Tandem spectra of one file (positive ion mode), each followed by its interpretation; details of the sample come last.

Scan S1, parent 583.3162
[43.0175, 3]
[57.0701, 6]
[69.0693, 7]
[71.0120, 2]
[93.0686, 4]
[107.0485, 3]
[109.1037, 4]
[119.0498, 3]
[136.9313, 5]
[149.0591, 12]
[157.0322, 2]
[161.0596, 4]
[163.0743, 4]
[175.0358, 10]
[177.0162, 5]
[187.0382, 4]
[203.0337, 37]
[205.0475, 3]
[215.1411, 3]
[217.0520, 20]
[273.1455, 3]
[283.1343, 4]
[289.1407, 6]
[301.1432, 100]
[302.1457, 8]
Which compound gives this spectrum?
Small ions: 69.0693 C5H9+, 57.0701 C4H9+. No formula scored well. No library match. Retention 557 s.

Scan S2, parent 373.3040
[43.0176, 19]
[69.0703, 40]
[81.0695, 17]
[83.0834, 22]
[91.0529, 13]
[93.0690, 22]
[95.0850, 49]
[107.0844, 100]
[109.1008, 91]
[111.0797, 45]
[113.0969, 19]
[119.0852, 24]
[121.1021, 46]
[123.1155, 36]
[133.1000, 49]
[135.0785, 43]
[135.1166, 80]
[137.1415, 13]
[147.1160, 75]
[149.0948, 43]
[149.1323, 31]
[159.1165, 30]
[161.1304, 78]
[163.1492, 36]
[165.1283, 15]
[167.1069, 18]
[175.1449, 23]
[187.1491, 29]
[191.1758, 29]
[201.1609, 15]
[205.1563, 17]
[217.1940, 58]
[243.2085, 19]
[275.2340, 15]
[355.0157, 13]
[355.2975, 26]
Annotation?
Small ions: 147.1160 C11H15+, 135.1166 C10H15+, 109.1008 C8H13+. Tentative formulas, best first: C20H41N2O4+ (66% of fragment height). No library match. Retention 558 s.

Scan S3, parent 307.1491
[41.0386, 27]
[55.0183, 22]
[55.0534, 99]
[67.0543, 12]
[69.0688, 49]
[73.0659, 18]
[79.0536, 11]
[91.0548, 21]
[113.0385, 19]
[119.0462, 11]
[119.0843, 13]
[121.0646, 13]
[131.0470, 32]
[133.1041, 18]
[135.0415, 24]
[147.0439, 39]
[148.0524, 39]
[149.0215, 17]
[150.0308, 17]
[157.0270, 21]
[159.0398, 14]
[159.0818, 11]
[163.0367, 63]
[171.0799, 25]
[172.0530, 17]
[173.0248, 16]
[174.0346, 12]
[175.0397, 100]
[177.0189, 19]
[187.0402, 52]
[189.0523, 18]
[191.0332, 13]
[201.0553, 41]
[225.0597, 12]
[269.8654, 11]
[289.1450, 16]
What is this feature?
Small ions: 69.0688 C5H9+, 55.0534 C4H7+, 41.0386 C3H5+. No formula scored well. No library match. Retention 559 s.

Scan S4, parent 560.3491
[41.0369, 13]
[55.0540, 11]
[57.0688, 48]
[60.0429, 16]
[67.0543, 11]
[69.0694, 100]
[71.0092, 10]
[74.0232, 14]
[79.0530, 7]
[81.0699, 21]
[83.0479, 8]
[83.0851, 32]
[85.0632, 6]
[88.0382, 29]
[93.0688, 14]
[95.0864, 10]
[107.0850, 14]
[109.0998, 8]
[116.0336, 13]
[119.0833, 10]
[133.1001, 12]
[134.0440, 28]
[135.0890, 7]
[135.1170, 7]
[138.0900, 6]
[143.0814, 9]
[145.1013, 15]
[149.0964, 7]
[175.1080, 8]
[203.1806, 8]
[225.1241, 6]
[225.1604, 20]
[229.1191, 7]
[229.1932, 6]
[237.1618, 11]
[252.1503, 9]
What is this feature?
Small ions: 83.0851 C6H11+, 69.0694 C5H9+, 57.0688 C4H9+. No formula scored well. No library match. Retention 561 s.

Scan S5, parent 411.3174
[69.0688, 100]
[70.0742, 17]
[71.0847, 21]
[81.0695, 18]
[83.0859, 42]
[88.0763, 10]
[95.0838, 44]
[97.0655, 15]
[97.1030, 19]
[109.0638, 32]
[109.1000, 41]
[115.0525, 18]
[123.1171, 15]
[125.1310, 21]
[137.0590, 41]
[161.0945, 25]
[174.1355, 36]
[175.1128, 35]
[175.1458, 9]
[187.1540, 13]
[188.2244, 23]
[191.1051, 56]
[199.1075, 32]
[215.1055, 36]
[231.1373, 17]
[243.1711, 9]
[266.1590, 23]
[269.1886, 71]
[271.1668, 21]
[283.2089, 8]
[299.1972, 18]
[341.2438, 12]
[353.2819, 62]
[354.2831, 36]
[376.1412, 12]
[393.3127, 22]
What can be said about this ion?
Small ions: 83.0859 C6H11+, 71.0847 C5H11+, 69.0688 C5H9+. No formula scored well. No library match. Retention 562 s.

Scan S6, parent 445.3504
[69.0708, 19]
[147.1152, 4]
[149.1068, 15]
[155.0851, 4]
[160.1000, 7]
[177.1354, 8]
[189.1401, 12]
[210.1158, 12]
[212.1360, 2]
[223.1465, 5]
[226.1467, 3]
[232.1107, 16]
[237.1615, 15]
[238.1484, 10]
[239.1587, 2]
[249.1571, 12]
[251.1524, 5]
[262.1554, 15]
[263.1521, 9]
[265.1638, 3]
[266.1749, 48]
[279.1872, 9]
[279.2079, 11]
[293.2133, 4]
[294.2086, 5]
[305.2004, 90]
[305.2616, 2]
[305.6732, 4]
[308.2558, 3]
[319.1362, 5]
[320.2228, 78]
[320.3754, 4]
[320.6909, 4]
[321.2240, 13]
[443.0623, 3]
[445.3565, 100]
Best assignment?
Small ions: 149.1068 C9H13N2+, 69.0708 C5H9+. No formula scored well. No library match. Retention 564 s.

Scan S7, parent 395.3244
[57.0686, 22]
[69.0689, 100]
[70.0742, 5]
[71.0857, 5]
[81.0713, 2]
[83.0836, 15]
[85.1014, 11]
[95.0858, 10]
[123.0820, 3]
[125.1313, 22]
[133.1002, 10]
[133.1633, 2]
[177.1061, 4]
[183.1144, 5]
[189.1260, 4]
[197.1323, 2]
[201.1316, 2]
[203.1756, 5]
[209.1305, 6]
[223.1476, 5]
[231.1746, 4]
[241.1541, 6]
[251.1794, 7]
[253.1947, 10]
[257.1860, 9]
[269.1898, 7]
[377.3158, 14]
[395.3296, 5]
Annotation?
Precursor loses H2O to 377.3158. Small ions: 125.1313 C9H17+, 85.1014 C6H13+, 69.0689 C5H9+. Tentative formulas, best first: C23H43N2O3+ (57% of fragment height). The first would be C23H42N2O3 as [M+H]+. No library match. Retention 565 s.

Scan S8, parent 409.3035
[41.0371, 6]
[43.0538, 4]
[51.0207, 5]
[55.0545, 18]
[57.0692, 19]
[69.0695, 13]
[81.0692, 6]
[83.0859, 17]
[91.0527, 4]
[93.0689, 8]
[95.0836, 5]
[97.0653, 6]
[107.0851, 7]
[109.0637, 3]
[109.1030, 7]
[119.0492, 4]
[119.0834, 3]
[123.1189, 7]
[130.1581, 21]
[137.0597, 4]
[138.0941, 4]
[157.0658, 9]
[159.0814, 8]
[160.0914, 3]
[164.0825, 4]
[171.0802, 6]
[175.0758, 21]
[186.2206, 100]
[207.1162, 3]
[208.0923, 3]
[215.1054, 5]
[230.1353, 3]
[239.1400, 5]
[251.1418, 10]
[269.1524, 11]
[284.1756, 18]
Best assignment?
Small ions: 130.1581 C8H20N+, 57.0692 C4H9+, 55.0545 C4H7+. Tentative formulas, best first: C23H41N2O4+ (67% of fragment height). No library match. Retention 572 s.

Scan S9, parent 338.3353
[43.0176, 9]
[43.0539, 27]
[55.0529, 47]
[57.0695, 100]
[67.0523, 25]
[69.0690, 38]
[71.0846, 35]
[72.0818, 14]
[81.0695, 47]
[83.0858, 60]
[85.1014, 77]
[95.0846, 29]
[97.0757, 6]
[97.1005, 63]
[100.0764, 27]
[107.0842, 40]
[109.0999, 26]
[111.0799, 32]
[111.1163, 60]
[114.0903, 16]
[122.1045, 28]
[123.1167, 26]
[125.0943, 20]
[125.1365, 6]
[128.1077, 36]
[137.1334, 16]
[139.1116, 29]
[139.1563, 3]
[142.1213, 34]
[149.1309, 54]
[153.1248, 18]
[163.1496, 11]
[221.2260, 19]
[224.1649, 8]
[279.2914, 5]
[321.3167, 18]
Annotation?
Small ions: 97.1005 C7H13+, 85.1014 C6H13+, 57.0695 C4H9+. No formula scored well. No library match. Retention 574 s.

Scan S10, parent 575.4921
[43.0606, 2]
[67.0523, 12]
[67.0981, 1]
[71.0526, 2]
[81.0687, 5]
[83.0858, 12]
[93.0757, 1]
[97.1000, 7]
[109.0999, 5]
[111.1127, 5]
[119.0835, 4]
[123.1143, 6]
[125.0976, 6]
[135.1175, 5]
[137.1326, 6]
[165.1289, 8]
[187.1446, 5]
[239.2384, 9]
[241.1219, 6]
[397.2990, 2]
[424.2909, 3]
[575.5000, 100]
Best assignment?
Small ions: 137.1326 C10H17+, 97.1000 C7H13+, 83.0858 C6H11+. No formula scored well. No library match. Retention 580 s.

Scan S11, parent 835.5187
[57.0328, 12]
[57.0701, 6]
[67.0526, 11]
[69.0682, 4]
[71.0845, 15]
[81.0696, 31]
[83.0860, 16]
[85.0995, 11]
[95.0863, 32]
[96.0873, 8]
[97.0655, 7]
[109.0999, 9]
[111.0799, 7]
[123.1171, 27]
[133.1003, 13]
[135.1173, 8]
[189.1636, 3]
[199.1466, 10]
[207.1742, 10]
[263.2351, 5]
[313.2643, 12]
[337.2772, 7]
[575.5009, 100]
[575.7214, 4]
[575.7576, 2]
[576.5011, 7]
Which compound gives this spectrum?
Small ions: 123.1171 C9H15+, 95.0863 C7H11+, 81.0696 C6H9+. No formula scored well. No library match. Retention 582 s.

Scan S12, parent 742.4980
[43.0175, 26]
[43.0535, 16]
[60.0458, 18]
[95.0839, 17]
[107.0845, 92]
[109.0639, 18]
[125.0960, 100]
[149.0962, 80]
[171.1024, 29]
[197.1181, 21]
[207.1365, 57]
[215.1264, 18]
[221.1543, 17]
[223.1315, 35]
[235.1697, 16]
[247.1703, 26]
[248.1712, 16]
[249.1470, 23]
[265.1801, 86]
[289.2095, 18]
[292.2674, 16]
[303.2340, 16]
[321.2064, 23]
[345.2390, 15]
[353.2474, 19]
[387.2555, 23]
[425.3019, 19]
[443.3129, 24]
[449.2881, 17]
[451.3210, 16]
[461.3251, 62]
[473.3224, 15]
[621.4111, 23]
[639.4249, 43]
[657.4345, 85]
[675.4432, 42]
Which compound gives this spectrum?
Small ions: 149.0962 C10H13O+, 43.0535 C3H7+, 43.0175 C2H3O+. Tentative formulas, best first: C40H73NO9P+ (100% of fragment height). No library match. Retention 586 s.

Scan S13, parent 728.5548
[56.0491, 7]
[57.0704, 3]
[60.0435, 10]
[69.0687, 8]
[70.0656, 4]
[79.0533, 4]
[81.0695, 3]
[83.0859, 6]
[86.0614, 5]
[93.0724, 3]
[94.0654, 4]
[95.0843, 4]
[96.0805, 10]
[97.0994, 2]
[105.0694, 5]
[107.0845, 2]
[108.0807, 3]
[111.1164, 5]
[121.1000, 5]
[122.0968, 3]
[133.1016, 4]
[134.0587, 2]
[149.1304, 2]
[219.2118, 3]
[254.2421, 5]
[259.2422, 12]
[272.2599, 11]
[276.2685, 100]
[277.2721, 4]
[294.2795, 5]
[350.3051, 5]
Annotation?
Peaks explained: 276.2685 C19H34N+, 259.2422 C19H31+. Tentatively the lipid PE 36:1 (C41H80NO8P, [M+H-H2O]+). Retention 591 s.

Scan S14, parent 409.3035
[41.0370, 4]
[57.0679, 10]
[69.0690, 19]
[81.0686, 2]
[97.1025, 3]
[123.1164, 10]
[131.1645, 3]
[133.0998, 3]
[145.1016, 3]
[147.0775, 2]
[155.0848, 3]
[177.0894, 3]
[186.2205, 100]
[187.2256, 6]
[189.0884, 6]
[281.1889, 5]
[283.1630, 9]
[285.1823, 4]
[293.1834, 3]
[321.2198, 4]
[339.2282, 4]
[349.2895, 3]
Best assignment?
Small ions: 123.1164 C9H15+, 69.0690 C5H9+. Tentative formulas, best first: C23H41N2O4+ (57% of fragment height). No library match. Retention 593 s.

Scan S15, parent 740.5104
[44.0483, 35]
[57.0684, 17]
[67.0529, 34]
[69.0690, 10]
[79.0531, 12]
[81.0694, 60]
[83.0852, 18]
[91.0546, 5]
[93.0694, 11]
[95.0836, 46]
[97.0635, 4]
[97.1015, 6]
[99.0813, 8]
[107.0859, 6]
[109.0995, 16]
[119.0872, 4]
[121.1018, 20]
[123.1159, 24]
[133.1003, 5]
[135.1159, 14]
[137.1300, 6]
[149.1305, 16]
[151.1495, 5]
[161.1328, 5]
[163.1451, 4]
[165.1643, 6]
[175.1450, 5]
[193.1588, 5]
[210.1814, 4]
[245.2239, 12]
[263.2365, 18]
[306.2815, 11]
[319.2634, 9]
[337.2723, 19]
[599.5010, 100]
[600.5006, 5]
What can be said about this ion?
Small ions: 123.1159 C9H15+, 81.0694 C6H9+, 44.0483 C2H6N+. No formula scored well. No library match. Retention 605 s.

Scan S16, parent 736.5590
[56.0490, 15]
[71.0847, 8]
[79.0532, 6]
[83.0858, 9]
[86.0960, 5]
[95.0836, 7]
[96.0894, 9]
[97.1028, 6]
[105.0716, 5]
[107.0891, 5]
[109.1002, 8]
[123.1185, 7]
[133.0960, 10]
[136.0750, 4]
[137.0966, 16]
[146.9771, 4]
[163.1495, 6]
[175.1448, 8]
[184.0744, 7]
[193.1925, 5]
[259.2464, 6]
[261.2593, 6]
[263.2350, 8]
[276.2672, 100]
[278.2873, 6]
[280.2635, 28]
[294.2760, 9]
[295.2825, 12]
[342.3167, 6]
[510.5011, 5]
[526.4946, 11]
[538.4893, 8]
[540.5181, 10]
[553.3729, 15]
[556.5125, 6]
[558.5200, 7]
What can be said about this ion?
Small ions: 137.0966 C9H13O+, 133.0960 C5H13N2O2+, 56.0490 C3H6N+. No formula scored well. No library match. Retention 606 s.

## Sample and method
Species: Penicillium atrosanguineum
Mass spectrometer: 6545 Q-TOF LC/MS
Preparation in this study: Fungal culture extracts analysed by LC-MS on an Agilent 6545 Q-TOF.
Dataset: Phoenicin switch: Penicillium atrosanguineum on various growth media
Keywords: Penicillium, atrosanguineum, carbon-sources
